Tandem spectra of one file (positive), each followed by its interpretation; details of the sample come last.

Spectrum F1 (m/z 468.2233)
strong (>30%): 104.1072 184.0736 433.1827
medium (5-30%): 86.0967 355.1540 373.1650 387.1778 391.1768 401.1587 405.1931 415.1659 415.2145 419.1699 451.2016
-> Low-mass fragments fit 104.1072 C5H14NO+, 86.0967 C5H12N+. Commonly read as 104.1072 (choline), though other structures fit. Observed at 6.9 min.

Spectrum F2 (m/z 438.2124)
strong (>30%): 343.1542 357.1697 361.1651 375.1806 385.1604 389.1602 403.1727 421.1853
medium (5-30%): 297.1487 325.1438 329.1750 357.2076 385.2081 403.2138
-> Likely formula C22H28O8 ([M+NH4]+, ion C22H32NO8+). Observed at 6.9 min.
Assigned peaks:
- m/z 421.1853 C22H29O8+
- m/z 389.1602 C21H25O7+
- m/z 375.1806 C21H27O6+
- m/z 361.1651 C20H25O6+
- m/z 357.1697 C21H25O5+
- m/z 343.1542 C20H23O5+
- m/z 329.1750 C20H25O4+
- m/z 325.1438 C20H21O4+
- m/z 297.1487 C19H21O3+

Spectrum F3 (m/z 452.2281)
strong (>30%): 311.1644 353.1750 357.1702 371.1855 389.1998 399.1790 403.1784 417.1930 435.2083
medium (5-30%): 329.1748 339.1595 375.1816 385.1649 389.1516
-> Likely formula C23H30O8 ([M+NH4]+, ion C23H34NO8+). Observed at 7.0 min.
Assigned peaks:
- m/z 385.1649 C22H25O6+
- m/z 375.1816 C21H27O6+
- m/z 371.1855 C22H27O5+
- m/z 357.1702 C21H25O5+
- m/z 353.1750 C22H25O4+
- m/z 339.1595 C21H23O4+
- m/z 329.1748 C20H25O4+
- m/z 311.1644 C20H23O3+

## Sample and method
Source given for the study: Ocean Environmental Samples
Acquired on: Q Exactive
Study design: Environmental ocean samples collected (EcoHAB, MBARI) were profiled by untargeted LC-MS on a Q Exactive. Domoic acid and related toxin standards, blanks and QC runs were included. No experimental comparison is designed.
Method: Q Exactive
Title: 220420 EcoHABMBARI0421 EnvMetabOrbi
MassIVE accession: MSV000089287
